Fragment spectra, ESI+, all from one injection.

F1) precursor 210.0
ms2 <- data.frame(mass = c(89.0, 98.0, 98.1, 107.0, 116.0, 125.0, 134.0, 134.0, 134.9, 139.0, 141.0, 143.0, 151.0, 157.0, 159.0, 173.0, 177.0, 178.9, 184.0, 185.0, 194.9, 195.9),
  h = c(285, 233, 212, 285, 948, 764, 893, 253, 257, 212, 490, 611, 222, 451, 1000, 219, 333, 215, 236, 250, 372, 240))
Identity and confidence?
Reads as inorganic or metal-containing ion. Observed at 139 s.

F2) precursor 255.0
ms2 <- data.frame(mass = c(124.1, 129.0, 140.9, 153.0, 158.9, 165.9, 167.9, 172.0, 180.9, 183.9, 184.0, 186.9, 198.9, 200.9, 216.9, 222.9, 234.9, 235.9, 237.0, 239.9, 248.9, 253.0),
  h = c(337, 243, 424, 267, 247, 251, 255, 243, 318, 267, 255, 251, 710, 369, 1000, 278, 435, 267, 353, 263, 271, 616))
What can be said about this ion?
Reads as inorganic or metal-containing ion. Observed at 142 s.

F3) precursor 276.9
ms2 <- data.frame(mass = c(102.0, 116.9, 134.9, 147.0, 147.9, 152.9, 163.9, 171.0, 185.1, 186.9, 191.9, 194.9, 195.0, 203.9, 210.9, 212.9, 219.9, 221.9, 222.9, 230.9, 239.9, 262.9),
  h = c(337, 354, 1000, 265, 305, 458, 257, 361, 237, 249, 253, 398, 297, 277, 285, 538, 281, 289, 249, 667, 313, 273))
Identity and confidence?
Reads as inorganic or metal-containing ion. Observed at 134 s.

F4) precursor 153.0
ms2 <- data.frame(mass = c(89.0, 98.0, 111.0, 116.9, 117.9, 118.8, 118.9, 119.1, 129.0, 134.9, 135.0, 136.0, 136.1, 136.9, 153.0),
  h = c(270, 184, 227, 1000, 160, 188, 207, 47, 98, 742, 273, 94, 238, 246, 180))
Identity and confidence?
Reads as inorganic or metal-containing ion. This scan alone may not settle the call. Observed at 132 s.

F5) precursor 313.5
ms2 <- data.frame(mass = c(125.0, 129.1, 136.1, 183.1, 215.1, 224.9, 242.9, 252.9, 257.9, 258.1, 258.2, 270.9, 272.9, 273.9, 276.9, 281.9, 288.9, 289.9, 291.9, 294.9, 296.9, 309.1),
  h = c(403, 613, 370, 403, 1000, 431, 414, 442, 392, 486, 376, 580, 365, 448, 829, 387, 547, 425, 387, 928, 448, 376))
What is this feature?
Reads as inorganic or metal-containing ion. Observed at 137 s.

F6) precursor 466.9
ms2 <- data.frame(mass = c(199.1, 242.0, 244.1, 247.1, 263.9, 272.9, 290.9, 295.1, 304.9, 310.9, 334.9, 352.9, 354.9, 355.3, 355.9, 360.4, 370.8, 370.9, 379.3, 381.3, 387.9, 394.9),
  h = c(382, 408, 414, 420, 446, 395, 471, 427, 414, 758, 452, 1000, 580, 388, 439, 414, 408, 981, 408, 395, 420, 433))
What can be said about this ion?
Reads as inorganic or metal-containing ion. Observed at 142 s.

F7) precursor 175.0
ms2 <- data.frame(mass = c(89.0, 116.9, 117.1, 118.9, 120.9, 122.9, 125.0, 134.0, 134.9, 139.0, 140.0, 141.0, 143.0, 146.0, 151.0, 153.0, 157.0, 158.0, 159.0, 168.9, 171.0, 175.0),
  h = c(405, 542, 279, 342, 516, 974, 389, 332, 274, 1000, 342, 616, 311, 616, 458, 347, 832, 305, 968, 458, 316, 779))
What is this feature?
Reads as inorganic or metal-containing ion. Observed at 138 s.

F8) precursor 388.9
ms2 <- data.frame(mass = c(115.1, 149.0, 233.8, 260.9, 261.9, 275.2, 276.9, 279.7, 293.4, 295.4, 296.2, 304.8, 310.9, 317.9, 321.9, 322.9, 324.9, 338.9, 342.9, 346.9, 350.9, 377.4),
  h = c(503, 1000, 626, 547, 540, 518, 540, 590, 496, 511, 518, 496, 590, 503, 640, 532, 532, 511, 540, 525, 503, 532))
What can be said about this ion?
Reads as inorganic or metal-containing ion. Observed at 144 s.

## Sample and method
Organism: Homo sapiens
Mass spectrometer: maXis
Method: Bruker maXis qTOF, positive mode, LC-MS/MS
Material: sputum
Extract: ethyl acetate then methanol
Clinical group: cystic fibrosis
Title: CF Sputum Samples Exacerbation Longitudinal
Keywords: cystic fibrosis, sputum
